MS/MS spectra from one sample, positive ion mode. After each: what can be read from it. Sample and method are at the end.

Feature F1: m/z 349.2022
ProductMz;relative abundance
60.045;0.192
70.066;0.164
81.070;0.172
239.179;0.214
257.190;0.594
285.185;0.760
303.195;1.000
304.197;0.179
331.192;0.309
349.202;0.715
Precursor loses H2O to 331.192. Fragments with one fitting formula: 81.070 C6H9+, 70.066 C4H8N+, 60.045 C2H6NO+. No confident formula. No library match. RT 3.3 min.

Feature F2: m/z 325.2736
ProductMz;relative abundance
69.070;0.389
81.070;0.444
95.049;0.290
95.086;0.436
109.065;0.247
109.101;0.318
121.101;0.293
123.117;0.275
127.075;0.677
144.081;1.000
Fragments with one fitting formula: 121.101 C9H13+, 109.101 C8H13+, 95.086 C7H11+, 81.070 C6H9+, 69.070 C5H9+. No confident formula. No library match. RT 3.3 min.

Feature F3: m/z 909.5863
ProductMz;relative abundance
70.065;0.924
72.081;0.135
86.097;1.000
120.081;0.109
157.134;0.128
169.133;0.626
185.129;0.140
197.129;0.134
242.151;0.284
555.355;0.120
Fragments with one fitting formula: 86.097 C5H12N+, 72.081 C4H10N+, 70.065 C4H8N+. No confident formula. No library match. RT 3.3 min.

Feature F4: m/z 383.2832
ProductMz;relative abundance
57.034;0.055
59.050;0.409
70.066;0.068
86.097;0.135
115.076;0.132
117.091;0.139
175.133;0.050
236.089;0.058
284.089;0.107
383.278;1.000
Ion formula probably C18H40NO7+. What was isolated is the M+1 isotope of that ion. Confidence 0.69. RT 3.4 min.

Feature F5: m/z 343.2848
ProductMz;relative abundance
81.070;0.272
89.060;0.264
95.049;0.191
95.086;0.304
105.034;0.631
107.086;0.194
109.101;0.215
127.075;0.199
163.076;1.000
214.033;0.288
Fragments with one fitting formula: 109.101 C8H13+, 107.086 C8H11+, 95.086 C7H11+, 89.060 C4H9O2+, 81.070 C6H9+. No confident formula. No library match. RT 3.4 min.

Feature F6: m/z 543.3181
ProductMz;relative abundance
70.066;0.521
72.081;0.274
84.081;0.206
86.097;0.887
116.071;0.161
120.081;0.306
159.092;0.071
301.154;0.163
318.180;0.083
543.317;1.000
Ion formula probably C29H43N4O6+. Another ion of the same compound would help confirm this. Confidence 0.64. RT 3.4 min.

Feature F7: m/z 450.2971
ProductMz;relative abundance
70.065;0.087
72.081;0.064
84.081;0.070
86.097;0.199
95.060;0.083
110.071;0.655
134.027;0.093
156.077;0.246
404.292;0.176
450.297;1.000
Precursor loses CH2O2 to 404.292. Ion formula probably C24H40N3O5+. Confidence 0.58. RT 3.4 min.

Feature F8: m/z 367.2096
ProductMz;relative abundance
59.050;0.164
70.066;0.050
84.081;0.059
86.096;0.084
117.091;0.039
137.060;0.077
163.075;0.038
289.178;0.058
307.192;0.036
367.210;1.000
Fragments with one fitting formula: 86.096 C5H12N+, 84.081 C5H10N+, 70.066 C4H8N+, 59.050 C3H7O+. No confident formula. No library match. RT 3.3 min.

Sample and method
Organism: Mus musculus
Acquired on: Q Exactive
Study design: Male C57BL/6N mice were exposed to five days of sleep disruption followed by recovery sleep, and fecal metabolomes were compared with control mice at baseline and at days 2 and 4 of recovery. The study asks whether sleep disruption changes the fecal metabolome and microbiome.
Method: C18 UHPLC, Q Exactive, positive mode
Strain: C57BL/6N
Material: feces
Data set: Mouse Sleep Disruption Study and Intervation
